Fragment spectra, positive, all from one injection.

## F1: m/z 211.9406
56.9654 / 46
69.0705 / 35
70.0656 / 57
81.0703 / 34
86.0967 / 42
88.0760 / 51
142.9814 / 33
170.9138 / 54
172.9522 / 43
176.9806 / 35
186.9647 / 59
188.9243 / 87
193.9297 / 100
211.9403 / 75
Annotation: Losses from the precursor: H2O to 193.9297. Retention time: 1.3 min.

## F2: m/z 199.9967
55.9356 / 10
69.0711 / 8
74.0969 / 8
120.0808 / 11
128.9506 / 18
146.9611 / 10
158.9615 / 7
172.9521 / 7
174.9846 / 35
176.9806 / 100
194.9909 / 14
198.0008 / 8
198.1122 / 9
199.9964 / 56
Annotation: Reads as iron adduct ion (FeC2H9N4O2Na+). (p = 0.93). Retention time: 1.3 min.

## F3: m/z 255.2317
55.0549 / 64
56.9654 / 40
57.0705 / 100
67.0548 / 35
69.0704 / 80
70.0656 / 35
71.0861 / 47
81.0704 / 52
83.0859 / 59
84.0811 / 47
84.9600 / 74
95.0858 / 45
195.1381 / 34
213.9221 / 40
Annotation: Fragments with one fitting formula: 95.0858 C7H11+, 83.0859 C6H11+, 81.0704 C6H9+, 71.0861 C5H11+, 69.0704 C5H9+, 67.0548 C5H7+, 57.0705 C4H9+, 55.0549 C4H7+. Retention time: 1.3 min.

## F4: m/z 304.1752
69.0340 / 12 = C4H5O+
69.0705 / 13 = C5H9+
70.0656 / 22 = C4H8N+
72.0814 / 21 = C4H10N+
81.0704 / 10 = C6H9+
84.0813 / 15 = C5H10N+
85.0289 / 24 = C4H5O2+
86.0967 / 39 = C5H12N+
113.0598 / 100 = C6H9O2+
125.0596 / 10 = C7H9O2+
208.8826 / 11
226.8928 / 10
277.0259 / 10
304.1753 / 22 = C14H26NO6+ precursor
Annotation: Ion formula probably C14H26NO6+. (p = 0.67). Retention time: 1.3 min.

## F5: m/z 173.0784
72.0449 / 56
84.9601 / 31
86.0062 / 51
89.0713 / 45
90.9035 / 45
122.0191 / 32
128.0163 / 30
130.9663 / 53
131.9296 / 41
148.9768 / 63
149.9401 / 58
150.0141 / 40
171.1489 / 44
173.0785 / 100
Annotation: Unassigned. Retention time: 1.4 min.

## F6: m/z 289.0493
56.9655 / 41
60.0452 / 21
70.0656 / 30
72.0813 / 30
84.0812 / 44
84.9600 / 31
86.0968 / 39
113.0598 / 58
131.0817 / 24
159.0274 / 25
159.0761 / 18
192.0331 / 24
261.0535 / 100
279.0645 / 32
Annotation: Fragments with one fitting formula: 159.0761 C6H11N2O3+, 131.0817 C5H11N2O2+, 86.0968 C5H12N+, 84.0812 C5H10N+, 72.0813 C4H10N+, 70.0656 C4H8N+, 60.0452 C2H6NO+. Retention time: 1.4 min.

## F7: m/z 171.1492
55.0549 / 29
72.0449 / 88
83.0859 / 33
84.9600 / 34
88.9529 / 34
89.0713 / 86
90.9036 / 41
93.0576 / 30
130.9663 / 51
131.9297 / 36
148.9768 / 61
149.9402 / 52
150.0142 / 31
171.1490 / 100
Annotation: Ion formula probably C9H19N2O+. Retention time: 1.4 min.

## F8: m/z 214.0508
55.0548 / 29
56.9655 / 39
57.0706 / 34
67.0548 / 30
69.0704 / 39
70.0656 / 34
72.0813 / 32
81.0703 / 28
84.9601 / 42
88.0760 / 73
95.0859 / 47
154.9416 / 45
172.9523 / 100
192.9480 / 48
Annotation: Not annotated. Retention time: 1.4 min.

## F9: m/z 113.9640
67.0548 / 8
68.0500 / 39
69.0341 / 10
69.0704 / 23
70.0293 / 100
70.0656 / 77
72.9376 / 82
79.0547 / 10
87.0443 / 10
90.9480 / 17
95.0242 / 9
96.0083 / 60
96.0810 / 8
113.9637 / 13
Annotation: Reads as iron adduct ion (FeC2H4NO+). A better scan would help confirm this. (p = 0.95). Retention time: 1.4 min.

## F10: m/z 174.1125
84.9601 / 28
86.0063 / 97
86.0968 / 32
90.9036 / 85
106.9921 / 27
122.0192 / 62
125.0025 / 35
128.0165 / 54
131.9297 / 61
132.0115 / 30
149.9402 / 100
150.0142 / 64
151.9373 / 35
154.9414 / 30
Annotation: Ion formula C8H16NO3+; adduct and structure open. A better scan would help confirm this. Some main peaks are unassigned, so the spectrum may be mixed. Retention time: 1.4 min.

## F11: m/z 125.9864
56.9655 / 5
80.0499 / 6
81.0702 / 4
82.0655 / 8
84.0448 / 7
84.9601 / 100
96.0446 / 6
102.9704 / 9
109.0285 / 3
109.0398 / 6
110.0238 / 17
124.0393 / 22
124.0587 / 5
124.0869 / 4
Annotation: Unknown. Retention time: 1.4 min.

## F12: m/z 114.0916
59.0497 / 4 = C3H7O+ (C3H5N lost)
68.0500 / 23 = C4H6N+ (C2H6O lost)
69.0340 / 6 = C4H5O+ (C2H7N lost)
69.0704 / 14 = C5H9+ (CH3NO lost)
70.0293 / 55 = C3H4NO+ (C3H8 lost)
70.0657 / 100 = C4H8N+ (C2H4O lost)
72.9376 / 49
79.0546 / 8 = C6H7+ (H2O + NH3 lost)
87.0445 / 6
90.9480 / 11
95.0244 / 5
96.0083 / 33
96.0811 / 5 = C6H10N+ (H2O lost)
114.0914 / 83 = C6H12NO+ precursor
Annotation: Ion C6H12NO+, likely [M+H]+ of C6H11NO; structure open. (p = 0.87). Retention time: 1.4 min.
Chance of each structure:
  Aminocaproic acid, NCCCCCC(=O)O as [M+H-H2O]+ 7%
  2,4,5-trimethyl-2,5-dihydro-1,3-oxazole, CC1=NC(C)OC1C as [M+H]+ 4%
  2-[[(1E)-buta-1,3-dienyl]amino]ethanol, C=CC=CNCCO as [M+H]+ 3%
  none of these 86%

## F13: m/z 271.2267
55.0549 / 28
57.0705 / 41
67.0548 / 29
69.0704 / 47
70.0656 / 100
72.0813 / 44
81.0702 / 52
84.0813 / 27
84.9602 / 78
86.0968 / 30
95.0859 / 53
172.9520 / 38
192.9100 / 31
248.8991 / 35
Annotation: Fragments with one fitting formula: 95.0859 C7H11+, 81.0702 C6H9+, 70.0656 C4H8N+, 69.0704 C5H9+, 67.0548 C5H7+, 57.0705 C4H9+, 55.0549 C4H7+. Retention time: 1.5 min.

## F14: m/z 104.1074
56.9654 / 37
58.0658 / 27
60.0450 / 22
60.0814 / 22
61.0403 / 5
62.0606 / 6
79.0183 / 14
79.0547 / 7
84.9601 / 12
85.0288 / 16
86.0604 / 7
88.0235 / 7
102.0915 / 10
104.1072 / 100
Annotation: Ion formula probably C5H14NO+. Retention time: 1.5 min.

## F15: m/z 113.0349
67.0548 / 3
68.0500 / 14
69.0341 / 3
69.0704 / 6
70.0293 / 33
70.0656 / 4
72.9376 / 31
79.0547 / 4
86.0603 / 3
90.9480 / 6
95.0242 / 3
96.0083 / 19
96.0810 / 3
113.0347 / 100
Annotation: [M+H]+ of C4H4N2O2; best candidate, uncertain: Uracil, O=c1cc[nH]c(=O)[nH]1. Retention time: 1.5 min.

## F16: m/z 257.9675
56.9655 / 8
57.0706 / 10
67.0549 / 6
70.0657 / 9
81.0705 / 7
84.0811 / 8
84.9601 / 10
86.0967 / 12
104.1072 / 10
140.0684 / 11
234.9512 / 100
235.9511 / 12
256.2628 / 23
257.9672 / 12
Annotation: Likely inorganic or metal-containing ion. A better scan would help confirm this. (p = 0.72). Retention time: 1.5 min.

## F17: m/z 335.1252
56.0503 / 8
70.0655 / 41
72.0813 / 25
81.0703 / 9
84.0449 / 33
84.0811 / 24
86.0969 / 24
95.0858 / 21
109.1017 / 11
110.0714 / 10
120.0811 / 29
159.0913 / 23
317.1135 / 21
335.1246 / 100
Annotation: Fragments with one fitting formula: 159.0913 C10H11N2+, 120.0811 C8H10N+, 110.0714 C5H8N3+, 109.1017 C8H13+, 95.0858 C7H11+, 86.0969 C5H12N+, 84.0811 C5H10N+, 84.0449 C4H6NO+, 81.0703 C6H9+, 72.0813 C4H10N+, 70.0655 C4H8N+, 56.0503 C3H6N+. Formula candidates: C17H15N6O2+ (87% of fragment height); C16H20ClN4O2+ (81% of fragment height). Retention time: 1.5 min.

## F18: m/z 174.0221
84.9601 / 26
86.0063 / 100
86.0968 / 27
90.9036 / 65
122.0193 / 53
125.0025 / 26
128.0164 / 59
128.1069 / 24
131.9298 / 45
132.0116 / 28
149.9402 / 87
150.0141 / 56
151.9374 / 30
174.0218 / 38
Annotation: Ion formula probably C6H8NO3S+. A better scan would help confirm this. Some main peaks are unassigned, so the spectrum may be mixed. Retention time: 1.5 min.

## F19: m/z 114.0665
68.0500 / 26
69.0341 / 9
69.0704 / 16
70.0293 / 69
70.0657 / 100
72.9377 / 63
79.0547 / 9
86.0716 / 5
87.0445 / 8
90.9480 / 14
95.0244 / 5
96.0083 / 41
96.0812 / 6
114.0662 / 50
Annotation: Ion formula probably C4H8N3O+. Retention time: 1.6 min.

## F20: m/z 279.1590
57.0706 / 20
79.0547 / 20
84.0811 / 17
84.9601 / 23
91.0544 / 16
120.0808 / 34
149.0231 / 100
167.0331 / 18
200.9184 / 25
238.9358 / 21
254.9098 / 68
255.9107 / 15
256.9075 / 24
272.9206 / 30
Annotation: Fragments with one fitting formula: 120.0808 C8H10N+, 91.0544 C7H7+, 84.0811 C5H10N+, 79.0547 C6H7+, 57.0706 C4H9+. Retention time: 1.6 min.

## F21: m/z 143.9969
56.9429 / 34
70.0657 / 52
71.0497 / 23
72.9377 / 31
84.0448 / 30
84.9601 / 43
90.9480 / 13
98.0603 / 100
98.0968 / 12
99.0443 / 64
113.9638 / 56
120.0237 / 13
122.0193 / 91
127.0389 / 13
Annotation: Likely inorganic or metal-containing ion. A better scan would help confirm this. (p = 0.77). Retention time: 1.6 min.

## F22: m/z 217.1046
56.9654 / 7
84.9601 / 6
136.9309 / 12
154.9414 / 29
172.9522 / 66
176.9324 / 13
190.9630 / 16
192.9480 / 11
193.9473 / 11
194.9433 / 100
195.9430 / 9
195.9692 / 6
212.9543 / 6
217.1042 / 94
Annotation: Ion formula probably C8H18NaO5+. The call may need more than this one scan. Some main peaks are unassigned, so the spectrum may be mixed. Retention time: 1.7 min.

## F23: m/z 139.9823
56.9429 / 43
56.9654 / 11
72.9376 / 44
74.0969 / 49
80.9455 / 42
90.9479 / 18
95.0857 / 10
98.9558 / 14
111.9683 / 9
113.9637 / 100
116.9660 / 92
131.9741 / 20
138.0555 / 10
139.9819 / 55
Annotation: Likely inorganic or metal-containing ion. (p = 0.80). Retention time: 1.7 min.

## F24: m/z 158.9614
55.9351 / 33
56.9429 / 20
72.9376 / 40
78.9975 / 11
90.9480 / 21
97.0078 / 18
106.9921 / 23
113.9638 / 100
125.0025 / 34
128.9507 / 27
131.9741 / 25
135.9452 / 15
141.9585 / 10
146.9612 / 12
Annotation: Likely inorganic or metal-containing ion. (p = 0.80). Retention time: 1.7 min.

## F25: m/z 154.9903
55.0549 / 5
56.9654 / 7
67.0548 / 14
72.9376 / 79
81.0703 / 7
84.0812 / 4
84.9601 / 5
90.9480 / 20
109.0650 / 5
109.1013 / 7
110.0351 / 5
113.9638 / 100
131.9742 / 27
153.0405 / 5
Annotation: Reads as iron adduct ion (FeC4H7N2O+). (p = 0.94). Retention time: 1.7 min.

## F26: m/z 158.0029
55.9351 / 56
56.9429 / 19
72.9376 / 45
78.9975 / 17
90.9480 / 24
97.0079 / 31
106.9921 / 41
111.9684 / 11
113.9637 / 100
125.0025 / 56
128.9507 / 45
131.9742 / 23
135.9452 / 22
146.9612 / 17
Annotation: Likely inorganic or metal-containing ion. (p = 0.80). Retention time: 1.7 min.

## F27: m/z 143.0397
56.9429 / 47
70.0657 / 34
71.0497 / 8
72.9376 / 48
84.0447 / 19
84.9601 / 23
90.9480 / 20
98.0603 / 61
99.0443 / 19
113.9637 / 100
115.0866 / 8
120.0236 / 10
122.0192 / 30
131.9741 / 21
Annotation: Likely inorganic or metal-containing ion. A better scan would help confirm this. (p = 0.78). Retention time: 1.7 min.

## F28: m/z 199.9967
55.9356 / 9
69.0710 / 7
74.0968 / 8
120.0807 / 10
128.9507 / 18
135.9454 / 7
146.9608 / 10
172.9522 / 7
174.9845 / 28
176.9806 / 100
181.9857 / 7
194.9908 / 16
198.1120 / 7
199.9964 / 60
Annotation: Reads as iron adduct ion (FeC2H9N4O2Na+). (p = 0.93). Retention time: 1.7 min.

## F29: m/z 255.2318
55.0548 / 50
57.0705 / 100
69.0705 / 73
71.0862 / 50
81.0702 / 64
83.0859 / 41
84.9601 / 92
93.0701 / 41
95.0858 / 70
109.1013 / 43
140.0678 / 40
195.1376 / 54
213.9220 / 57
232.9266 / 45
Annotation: Fragments with one fitting formula: 109.1013 C8H13+, 95.0858 C7H11+, 83.0859 C6H11+, 81.0702 C6H9+, 71.0862 C5H11+, 69.0705 C5H9+, 57.0705 C4H9+, 55.0548 C4H7+. Retention time: 1.7 min.

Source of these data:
Organism: Mus musculus
Instrument: Q Exactive Plus
Material: oesophagus
Health: acute Chagas disease
Strain: C3H/HeJ
Time: 17 days after infection
Method: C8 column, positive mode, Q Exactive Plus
Treatment: infected, carnitine
Dataset: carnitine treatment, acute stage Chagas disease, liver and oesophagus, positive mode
